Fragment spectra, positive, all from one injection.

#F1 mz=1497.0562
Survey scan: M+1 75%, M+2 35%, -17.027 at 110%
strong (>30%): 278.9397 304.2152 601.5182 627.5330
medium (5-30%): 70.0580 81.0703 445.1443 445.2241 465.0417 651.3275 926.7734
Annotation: Tentative composition C83H152NO17P2+. A better scan would help confirm this. RT = 580 s Energy setting: 30.
Peaks:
81.0703 C6H9+
445.1443 C30H21O4+

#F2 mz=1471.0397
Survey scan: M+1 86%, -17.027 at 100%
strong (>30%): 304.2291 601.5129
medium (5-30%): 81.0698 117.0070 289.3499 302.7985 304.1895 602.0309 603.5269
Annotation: The ion is C81H150NO17P2+. A better scan would help confirm this. Much of the strong signal is not assigned to this ion. RT = 580 s Energy setting: 30.

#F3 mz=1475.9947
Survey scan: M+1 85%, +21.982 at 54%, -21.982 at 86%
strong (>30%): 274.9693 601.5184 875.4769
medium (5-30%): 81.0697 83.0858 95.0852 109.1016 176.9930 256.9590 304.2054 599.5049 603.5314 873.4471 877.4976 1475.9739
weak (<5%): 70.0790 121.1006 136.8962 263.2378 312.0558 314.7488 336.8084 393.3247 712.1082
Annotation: Tentatively the lipid CL 72:6 (C81H146O17P2, [M+Na]+). RT = 581 s Energy setting: 30.
Peaks:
81.0697 C6H9+
83.0858 C6H11+
95.0852 C7H11+
109.1016 C8H13+
121.1006 C9H13+
176.9930 C3H7NaO5P+
256.9590 C3H8NaO8P2+
263.2378 C18H31O+
274.9693 C3H10NaO9P2+

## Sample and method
Species: Homo sapiens
Mass spectrometer: Thermo Q Exactive HF hybrid Orbitrap
Study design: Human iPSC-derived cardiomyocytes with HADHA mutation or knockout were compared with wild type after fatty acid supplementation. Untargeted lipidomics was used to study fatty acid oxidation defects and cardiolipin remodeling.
Sample: method: reversed phase C18, positive mode; time: 6 days; genotype: HADHA mutant; material: iPSC-derived cardiomyocytes; mass range: highmz; treatment: fatty acid supplementation
Dataset: TFPa/HADHA is required for fatty acid beta-oxidation and cardiolipin re-modeling in human cardiomyocytes (part-I)
